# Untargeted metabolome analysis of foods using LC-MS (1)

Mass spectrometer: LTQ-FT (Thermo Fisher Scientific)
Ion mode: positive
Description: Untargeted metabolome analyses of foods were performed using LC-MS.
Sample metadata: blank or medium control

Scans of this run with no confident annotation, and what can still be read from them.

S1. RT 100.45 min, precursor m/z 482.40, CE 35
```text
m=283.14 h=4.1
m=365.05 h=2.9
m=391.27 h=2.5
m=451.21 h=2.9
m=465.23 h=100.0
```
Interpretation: Best ion formula, uncertain: C25H56NO7+. The call may need more than this one scan. The spectrum may be mixed.

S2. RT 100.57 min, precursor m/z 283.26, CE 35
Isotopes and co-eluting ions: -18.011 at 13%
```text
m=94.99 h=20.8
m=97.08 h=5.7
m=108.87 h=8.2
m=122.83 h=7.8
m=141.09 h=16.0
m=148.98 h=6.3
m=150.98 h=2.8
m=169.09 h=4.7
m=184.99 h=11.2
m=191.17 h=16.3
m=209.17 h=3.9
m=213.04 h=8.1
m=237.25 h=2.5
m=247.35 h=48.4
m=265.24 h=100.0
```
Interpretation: Best ion formula, uncertain: C18H35O2+. The call may need more than this one scan.

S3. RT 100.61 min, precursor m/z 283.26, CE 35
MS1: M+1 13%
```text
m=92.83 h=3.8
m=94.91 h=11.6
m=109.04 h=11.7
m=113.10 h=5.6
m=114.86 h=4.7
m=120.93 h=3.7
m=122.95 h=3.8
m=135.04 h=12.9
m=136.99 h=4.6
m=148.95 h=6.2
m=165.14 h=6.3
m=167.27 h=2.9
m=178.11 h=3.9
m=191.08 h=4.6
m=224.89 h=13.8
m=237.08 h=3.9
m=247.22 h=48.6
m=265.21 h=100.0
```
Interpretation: Best ion formula, uncertain: C18H35O2+. The call may need more than this one scan.

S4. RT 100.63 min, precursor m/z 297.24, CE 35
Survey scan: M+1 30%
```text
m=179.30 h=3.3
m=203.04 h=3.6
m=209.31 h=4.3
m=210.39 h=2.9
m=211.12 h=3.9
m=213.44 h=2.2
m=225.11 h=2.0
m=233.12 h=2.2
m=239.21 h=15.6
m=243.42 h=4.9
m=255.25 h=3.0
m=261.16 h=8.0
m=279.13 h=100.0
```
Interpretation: Best ion formula, uncertain: C18H33O3+. The call may need more than this one scan.

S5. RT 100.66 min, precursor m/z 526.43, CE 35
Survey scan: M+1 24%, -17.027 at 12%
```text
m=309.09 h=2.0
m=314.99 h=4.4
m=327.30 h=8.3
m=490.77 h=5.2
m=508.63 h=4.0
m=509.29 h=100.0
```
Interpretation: Best ion formula, uncertain: C27H60NO8+. The call may need more than this one scan.

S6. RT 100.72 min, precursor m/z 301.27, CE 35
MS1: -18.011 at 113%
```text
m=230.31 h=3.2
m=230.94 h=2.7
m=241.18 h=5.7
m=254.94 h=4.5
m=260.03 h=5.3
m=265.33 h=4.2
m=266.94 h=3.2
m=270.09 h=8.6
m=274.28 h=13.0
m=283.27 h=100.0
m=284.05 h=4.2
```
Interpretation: Best ion formula, uncertain: C18H37O3+. The call may need more than this one scan.

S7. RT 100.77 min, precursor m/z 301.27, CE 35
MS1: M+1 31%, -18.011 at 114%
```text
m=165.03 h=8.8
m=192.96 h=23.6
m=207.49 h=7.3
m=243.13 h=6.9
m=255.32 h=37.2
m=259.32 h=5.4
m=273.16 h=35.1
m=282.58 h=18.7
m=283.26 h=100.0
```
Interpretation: Best ion formula, uncertain: C18H37O3+. The call may need more than this one scan.

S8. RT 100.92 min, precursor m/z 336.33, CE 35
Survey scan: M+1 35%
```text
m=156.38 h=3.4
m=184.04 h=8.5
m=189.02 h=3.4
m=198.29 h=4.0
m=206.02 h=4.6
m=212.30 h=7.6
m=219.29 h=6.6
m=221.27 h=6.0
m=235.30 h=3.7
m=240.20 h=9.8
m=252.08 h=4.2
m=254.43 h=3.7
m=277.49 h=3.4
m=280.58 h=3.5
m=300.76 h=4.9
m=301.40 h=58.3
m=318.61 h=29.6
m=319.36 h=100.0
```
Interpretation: Best ion formula, uncertain: C22H42NO+. The call may need more than this one scan.

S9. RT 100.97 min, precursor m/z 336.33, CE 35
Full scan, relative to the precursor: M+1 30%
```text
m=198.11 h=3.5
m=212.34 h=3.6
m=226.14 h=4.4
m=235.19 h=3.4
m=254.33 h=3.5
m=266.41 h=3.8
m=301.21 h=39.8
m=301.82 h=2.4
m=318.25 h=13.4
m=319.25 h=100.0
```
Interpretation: Best ion formula, uncertain: C22H42NO+. The call may need more than this one scan.

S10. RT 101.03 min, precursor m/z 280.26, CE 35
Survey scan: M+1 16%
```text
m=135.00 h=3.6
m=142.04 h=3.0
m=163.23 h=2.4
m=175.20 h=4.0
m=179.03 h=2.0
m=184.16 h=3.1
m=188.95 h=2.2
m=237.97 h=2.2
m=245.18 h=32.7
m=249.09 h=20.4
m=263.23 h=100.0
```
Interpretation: Best ion formula, uncertain: C18H34NO+. The call may need more than this one scan.

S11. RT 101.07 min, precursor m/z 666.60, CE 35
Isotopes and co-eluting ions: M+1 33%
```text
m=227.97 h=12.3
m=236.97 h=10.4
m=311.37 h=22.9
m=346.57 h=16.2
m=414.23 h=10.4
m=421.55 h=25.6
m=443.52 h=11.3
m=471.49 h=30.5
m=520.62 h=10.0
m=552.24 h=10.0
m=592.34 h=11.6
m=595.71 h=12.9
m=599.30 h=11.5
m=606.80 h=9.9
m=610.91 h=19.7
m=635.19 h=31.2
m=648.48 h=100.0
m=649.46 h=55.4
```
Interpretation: Best ion formula, uncertain: C41H80NO5+. The call may need more than this one scan.

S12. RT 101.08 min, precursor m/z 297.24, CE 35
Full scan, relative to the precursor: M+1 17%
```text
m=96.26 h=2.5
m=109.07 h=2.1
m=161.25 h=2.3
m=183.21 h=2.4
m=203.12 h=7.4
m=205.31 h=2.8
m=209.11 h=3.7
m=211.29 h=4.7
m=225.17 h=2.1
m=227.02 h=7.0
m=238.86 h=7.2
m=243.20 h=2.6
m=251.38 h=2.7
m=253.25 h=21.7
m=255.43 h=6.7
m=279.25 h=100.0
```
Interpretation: Best ion formula, uncertain: C18H33O3+. The call may need more than this one scan.

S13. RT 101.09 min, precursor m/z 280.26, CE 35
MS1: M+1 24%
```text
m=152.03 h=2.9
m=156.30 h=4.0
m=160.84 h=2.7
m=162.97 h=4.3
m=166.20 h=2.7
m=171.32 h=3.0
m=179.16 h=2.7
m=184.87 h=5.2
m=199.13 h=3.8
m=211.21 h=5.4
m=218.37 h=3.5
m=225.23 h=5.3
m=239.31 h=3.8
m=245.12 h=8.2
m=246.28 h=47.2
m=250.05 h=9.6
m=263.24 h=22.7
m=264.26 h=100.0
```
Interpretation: Best ion formula, uncertain: C18H34NO+. The call may need more than this one scan.

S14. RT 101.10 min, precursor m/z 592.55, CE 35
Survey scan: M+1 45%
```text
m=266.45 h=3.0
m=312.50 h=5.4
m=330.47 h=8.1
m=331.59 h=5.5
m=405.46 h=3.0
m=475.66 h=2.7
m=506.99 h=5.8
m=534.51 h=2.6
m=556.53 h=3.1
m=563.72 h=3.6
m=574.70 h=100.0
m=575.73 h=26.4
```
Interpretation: Likely inorganic or metal-containing ion. A better scan would help confirm this.

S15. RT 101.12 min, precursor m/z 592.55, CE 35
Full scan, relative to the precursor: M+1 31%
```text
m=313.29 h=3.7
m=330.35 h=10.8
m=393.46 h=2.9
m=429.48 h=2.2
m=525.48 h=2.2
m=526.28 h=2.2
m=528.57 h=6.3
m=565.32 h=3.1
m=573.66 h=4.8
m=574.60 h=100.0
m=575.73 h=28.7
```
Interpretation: Likely inorganic or metal-containing ion. A better scan would help confirm this.

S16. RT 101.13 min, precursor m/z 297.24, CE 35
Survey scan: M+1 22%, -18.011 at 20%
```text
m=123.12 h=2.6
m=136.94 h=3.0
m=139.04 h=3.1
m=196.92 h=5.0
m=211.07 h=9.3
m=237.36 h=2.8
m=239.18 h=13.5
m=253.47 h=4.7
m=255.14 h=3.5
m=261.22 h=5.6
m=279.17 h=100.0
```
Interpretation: Best ion formula, uncertain: C18H33O3+. The call may need more than this one scan.

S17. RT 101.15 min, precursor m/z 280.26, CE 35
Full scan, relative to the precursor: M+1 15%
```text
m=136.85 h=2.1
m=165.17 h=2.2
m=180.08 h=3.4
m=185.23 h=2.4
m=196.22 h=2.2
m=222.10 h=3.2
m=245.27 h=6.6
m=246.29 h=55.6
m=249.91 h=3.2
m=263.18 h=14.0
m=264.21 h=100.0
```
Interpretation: Best ion formula, uncertain: C18H34NO+. The call may need more than this one scan.

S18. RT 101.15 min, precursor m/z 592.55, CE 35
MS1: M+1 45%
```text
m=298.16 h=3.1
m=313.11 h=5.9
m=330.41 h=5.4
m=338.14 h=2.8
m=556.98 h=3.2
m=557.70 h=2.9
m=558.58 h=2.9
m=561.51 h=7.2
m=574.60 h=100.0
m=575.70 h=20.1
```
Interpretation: Likely inorganic or metal-containing ion. A better scan would help confirm this.

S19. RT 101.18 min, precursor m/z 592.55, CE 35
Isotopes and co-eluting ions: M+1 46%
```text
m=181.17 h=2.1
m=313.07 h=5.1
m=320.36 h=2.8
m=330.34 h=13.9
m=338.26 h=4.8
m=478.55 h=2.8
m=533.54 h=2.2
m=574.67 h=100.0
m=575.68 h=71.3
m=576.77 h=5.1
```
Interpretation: Likely inorganic or metal-containing ion. A better scan would help confirm this.

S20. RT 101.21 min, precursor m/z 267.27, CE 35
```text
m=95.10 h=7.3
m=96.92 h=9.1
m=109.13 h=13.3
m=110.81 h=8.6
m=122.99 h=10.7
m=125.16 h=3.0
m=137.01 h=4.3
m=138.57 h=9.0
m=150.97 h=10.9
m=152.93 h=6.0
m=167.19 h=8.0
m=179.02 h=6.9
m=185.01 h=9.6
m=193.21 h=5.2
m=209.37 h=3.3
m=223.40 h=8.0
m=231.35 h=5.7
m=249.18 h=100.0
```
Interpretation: Best ion formula, uncertain: C18H35O+. The call may need more than this one scan.

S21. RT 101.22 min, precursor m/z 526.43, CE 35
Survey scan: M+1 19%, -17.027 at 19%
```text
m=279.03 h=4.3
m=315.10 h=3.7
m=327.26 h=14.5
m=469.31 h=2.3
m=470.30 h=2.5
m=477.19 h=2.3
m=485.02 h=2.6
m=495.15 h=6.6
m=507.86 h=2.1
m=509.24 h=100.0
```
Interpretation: Best ion formula, uncertain: C27H60NO8+. The call may need more than this one scan.

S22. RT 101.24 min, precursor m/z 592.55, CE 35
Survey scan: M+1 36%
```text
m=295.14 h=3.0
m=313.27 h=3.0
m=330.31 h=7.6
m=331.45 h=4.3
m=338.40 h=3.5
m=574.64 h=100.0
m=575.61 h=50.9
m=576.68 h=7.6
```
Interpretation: Likely inorganic or metal-containing ion. A better scan would help confirm this.

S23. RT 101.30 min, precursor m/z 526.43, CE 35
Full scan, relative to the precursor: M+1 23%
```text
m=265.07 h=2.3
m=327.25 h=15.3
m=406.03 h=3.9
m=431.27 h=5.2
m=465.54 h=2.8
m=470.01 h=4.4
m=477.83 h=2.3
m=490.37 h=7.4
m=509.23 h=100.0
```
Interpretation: Best ion formula, uncertain: C27H60NO8+. The call may need more than this one scan.

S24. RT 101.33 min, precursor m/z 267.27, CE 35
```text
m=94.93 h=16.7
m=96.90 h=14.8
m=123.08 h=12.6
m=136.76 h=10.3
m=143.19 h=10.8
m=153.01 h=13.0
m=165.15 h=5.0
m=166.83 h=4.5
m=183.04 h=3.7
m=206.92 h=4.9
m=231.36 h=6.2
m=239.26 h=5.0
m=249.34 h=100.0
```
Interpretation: Best ion formula, uncertain: C18H35O+. The call may need more than this one scan.

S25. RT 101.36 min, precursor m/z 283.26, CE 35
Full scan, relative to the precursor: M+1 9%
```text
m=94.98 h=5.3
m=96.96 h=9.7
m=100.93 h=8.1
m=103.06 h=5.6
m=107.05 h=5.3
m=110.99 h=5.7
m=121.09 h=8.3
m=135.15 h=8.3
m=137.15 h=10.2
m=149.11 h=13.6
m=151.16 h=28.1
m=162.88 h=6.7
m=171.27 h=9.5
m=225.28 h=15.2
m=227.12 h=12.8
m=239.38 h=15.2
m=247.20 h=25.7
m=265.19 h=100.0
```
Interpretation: Best ion formula, uncertain: C18H35O2+. The call may need more than this one scan.
